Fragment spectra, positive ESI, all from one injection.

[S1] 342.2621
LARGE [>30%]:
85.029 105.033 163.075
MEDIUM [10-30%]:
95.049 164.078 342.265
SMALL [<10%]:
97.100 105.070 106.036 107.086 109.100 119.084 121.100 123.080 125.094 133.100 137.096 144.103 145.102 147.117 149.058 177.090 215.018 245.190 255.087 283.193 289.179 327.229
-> A weak lead: CAR 12:1, C19H36NO4, [M]+. A better scan would help confirm this. (p = 0.59). Elutes at 5.5 min.
Fragment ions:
  342.265 = precursor
  245.190 = C17H25O+ (C2H11NO3 lost)
  177.090 = C11H13O2+
  163.075 = C10H11O2+
  149.058 = C9H9O2+
  145.102 = C11H13+
  137.096 = C9H13O+
  133.100 = C10H13+
  121.100 = C9H13+
  119.084 = C9H11+
  107.086 = C8H11+
  105.070 = C8H9+
  105.033 = C7H5O+
  97.100 = C7H13+
  95.049 = C6H7O+
  85.029 = C4H5O2+

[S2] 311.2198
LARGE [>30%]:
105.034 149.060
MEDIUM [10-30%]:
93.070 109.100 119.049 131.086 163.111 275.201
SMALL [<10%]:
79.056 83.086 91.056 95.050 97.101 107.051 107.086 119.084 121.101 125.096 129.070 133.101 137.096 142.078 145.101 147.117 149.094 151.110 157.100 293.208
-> Ion formula C18H31O4+; adduct and structure open. A better scan would help confirm this. (p = 0.97). Elutes at 5.5 min.
Fragment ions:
  293.208 = C18H29O3+ (H2O lost)
  275.201 = C18H27O2+ (2 H2O lost)
  163.111 = C11H15O+
  157.100 = C12H13+
  151.110 = C10H15O+
  149.060 = C9H9O2+
  147.117 = C11H15+
  145.101 = C11H13+
  137.096 = C9H13O+
  133.101 = C10H13+
  131.086 = C10H11+
  129.070 = C10H9+
  125.096 = C8H13O+
  121.101 = C9H13+
  119.084 = C9H11+
  119.049 = C8H7O+
  109.100 = C8H13+
  107.086 = C8H11+
  105.034 = C7H5O+
  97.101 = C7H13+
  93.070 = C7H9+
  83.086 = C6H11+

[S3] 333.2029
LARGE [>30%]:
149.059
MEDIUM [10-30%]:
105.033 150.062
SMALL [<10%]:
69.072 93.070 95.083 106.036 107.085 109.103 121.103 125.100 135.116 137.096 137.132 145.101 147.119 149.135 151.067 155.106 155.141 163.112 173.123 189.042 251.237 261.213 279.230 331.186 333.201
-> Ion formula probably C20H29O4+. A better scan would help confirm this. (p = 0.83). Elutes at 5.5 min.
Fragment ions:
  333.201 = precursor
  149.059 = C9H9O2+
  105.033 = C7H5O+

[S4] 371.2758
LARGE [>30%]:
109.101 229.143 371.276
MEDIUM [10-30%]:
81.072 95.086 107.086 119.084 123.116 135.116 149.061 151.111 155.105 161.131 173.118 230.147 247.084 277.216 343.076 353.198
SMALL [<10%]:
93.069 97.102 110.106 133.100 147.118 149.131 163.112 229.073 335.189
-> Ion formula probably C21H39O5+. A better scan would help confirm this. (p = 0.82). Elutes at 5.5 min.
Fragment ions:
  371.276 = precursor
  277.216 = C18H29O2+ (C3H10O3 lost)
  229.143 = C12H21O4+
  173.118 = C9H17O3+
  163.112 = C11H15O+
  161.131 = C12H17+
  155.105 = C9H15O2+
  151.111 = C10H15O+
  149.131 = C11H17+
  149.061 = C9H9O2+
  147.118 = C11H15+
  135.116 = C10H15+
  133.100 = C10H13+
  123.116 = C9H15+
  119.084 = C9H11+
  109.101 = C8H13+
  107.086 = C8H11+
  97.102 = C7H13+
  95.086 = C7H11+
  93.069 = C7H9+

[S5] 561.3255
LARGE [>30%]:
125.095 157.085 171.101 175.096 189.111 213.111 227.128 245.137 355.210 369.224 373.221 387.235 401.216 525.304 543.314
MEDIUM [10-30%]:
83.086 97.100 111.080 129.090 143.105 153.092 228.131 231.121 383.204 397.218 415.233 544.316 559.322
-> Ion formula probably C28H49O11+. Elutes at 5.5 min.
Fragment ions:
  543.314 = C28H47O10+ (H2O lost)
  525.304 = C28H45O9+ (2 H2O lost)
  415.233 = C21H35O8+
  401.216 = C20H33O8+
  397.218 = C21H33O7+
  387.235 = C20H35O7+
  383.204 = C20H31O7+
  373.221 = C19H33O7+
  369.224 = C20H33O6+
  355.210 = C19H31O6+
  245.137 = C12H21O5+
  231.121 = C11H19O5+
  227.128 = C12H19O4+
  213.111 = C11H17O4+
  189.111 = C9H17O4+
  175.096 = C8H15O4+
  171.101 = C9H15O3+
  157.085 = C8H13O3+
  153.092 = C9H13O2+
  143.105 = C8H15O2+
  129.090 = C7H13O2+
  125.095 = C8H13O+
  111.080 = C7H11O+
  97.100 = C7H13+
  83.086 = C6H11+

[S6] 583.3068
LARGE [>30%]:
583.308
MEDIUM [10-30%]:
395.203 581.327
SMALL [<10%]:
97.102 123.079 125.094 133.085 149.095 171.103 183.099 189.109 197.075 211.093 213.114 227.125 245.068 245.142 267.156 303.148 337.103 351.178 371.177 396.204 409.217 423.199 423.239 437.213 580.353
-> Likely formula C28H48O11 ([M+Na]+, ion C28H48NaO11+). (p = 0.74). Elutes at 5.6 min.
Fragment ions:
  583.308 = precursor
  437.213 = C21H34NaO8+
  423.239 = C23H35O7+
  423.199 = C20H32NaO8+
  409.217 = C20H34NaO7+
  227.125 = C10H20NaO4+
  211.093 = C9H16NaO4+
  149.095 = C10H13O+
  133.085 = C6H13O3+
  97.102 = C7H13+

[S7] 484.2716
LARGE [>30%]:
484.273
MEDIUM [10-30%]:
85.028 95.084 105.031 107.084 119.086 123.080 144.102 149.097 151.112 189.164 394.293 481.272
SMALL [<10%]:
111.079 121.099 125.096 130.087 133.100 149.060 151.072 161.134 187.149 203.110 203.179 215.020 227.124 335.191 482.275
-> By mass alone: 119.086 C9H11+, 85.028 C4H5O2+. Formula: undetermined. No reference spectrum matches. Elutes at 5.6 min.

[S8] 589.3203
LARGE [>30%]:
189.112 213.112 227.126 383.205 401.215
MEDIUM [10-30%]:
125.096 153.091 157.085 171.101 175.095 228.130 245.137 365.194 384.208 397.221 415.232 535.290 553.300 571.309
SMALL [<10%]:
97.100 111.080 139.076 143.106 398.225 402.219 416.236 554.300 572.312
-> Ion formula probably C29H49O12+. Elutes at 5.6 min.
Fragment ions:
  571.309 = C29H47O11+ (H2O lost)
  553.300 = C29H45O10+ (2 H2O lost)
  535.290 = C29H43O9+ (3 H2O lost)
  415.232 = C21H35O8+
  401.215 = C20H33O8+
  397.221 = C21H33O7+
  383.205 = C20H31O7+
  365.194 = C20H29O6+
  245.137 = C12H21O5+
  227.126 = C12H19O4+
  213.112 = C11H17O4+
  189.112 = C9H17O4+
  175.095 = C8H15O4+
  171.101 = C9H15O3+
  157.085 = C8H13O3+
  153.091 = C9H13O2+
  143.106 = C8H15O2+
  139.076 = C8H11O2+
  125.096 = C8H13O+
  111.080 = C7H11O+
  97.100 = C7H13+

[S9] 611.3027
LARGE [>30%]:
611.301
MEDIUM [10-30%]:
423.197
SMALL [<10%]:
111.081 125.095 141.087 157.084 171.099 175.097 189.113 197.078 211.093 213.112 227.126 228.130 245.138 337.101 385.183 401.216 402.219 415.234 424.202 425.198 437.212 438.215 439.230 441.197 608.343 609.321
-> Ion formula probably C29H48NaO12+. Elutes at 5.6 min.
Fragment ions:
  611.301 = precursor
  441.197 = C18H33O12+
  415.234 = C21H35O8+
  245.138 = C12H21O5+
  213.112 = C11H17O4+
  211.093 = C9H16NaO4+
  197.078 = C8H14NaO4+
  189.113 = C9H17O4+
  175.097 = C8H15O4+
  171.099 = C7H16NaO3+
  141.087 = C6H14NaO2+
  125.095 = C8H13O+
  111.081 = C7H11O+

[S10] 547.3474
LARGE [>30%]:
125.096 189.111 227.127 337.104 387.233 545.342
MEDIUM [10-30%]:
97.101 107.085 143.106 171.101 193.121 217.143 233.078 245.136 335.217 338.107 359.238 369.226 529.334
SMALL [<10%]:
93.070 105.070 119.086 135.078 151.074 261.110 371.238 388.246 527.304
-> Likely formula C28H50O10 ([M+H]+, ion C28H51O10+). A better scan would help confirm this. (p = 0.74). Elutes at 5.6 min.
Fragment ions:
  529.334 = C28H49O9+ (H2O lost)
  387.233 = C20H35O7+
  371.238 = C20H35O6+
  369.226 = C20H33O6+
  261.110 = C15H17O4+
  245.136 = C12H21O5+
  233.078 = C13H13O4+
  227.127 = C12H19O4+
  217.143 = C11H21O4+
  193.121 = C12H17O2+
  189.111 = C9H17O4+
  171.101 = C9H15O3+
  151.074 = C9H11O2+
  143.106 = C8H15O2+
  125.096 = C8H13O+
  119.086 = C9H11+
  107.085 = C8H11+
  105.070 = C8H9+
  97.101 = C7H13+
  93.070 = C7H9+

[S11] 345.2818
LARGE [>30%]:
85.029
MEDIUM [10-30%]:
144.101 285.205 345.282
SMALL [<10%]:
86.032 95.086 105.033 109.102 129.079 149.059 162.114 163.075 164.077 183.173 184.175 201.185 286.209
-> Ion formula probably C19H38NO4+. The selected precursor is its M+1 isotope peak. (p = 0.65). Elutes at 5.7 min.

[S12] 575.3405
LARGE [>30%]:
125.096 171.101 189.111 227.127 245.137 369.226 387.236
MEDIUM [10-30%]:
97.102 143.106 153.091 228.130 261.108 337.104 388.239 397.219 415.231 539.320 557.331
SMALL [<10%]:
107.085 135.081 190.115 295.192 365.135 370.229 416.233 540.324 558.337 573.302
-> Ion formula probably C29H51O11+. Elutes at 5.7 min.
Fragment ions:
  557.331 = C29H49O10+ (H2O lost)
  539.320 = C29H47O9+ (2 H2O lost)
  415.231 = C21H35O8+
  397.219 = C21H33O7+
  387.236 = C20H35O7+
  369.226 = C20H33O6+
  295.192 = C17H27O4+
  245.137 = C12H21O5+
  227.127 = C12H19O4+
  189.111 = C9H17O4+
  171.101 = C9H15O3+
  153.091 = C9H13O2+
  143.106 = C8H15O2+
  135.081 = C9H11O+
  125.096 = C8H13O+
  107.085 = C8H11+
  97.102 = C7H13+

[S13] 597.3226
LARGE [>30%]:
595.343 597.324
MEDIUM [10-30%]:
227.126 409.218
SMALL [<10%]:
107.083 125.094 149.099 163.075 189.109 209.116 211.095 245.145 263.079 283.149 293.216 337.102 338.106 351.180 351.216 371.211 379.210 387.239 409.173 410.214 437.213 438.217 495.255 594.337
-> Ion formula C29H50NaO11+; adduct and structure open. A better scan would help confirm this. Elutes at 5.8 min.

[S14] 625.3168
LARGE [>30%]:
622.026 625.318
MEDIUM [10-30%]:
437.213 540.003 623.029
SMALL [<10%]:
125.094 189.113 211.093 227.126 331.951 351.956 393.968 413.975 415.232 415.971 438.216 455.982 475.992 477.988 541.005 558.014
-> Ion formula probably C30H50NaO12+. A better scan would help confirm this. Some main peaks are unassigned, so the spectrum may be mixed. Elutes at 5.8 min.

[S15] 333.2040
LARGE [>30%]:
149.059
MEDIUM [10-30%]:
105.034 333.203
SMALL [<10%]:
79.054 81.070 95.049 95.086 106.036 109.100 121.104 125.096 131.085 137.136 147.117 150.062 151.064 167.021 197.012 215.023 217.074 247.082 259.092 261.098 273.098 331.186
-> Ion formula probably C18H30NaO4+. This ion alone may not settle the call. (p = 0.90). Elutes at 5.9 min.
Fragment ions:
  333.203 = precursor
  149.059 = C9H9O2+
  105.034 = C7H5O+

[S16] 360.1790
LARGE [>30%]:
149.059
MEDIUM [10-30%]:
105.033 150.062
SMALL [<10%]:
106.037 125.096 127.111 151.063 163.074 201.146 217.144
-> Ion formula probably C20H26NO5+. (p = 0.53). Elutes at 6.0 min.
Fragment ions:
  149.059 = C9H9O2+
  105.033 = C7H5O+

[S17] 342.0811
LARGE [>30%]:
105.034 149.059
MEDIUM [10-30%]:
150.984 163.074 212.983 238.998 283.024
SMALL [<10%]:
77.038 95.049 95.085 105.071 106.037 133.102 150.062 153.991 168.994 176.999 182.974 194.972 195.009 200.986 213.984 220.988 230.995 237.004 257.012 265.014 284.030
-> Probably not a sample metabolite as such: calcium adduct ion, CaC17H19N2OCl+. (p = 0.55). Elutes at 6.0 min.

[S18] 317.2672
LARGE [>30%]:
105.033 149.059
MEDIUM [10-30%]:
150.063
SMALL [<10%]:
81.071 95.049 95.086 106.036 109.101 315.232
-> Likely formula C18H36O4 ([M+H]+, ion C18H37O4+). Elutes at 6.1 min.

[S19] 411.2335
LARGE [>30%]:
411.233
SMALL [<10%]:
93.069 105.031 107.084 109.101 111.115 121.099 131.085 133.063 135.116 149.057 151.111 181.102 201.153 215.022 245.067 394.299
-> Ion formula probably C20H36NaO7+. Elutes at 6.2 min.
Fragment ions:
  411.233 = precursor
  181.102 = C14H13+
  151.111 = C10H15O+
  149.057 = C7H10NaO2+
  135.116 = C10H15+
  133.063 = C7H10NaO+
  131.085 = C10H11+
  109.101 = C8H13+
  107.084 = C8H11+
  105.031 = C5H6NaO+
  93.069 = C7H9+

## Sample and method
Organism or sample type: Homo sapiens
Mass spectrometer: maXis
Preparation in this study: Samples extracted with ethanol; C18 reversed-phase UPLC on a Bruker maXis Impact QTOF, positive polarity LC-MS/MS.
Clinical group: healthy late preterm infant
Material: feces
Method: C18 RP-UPLC maXis Impact positive mode
Keywords: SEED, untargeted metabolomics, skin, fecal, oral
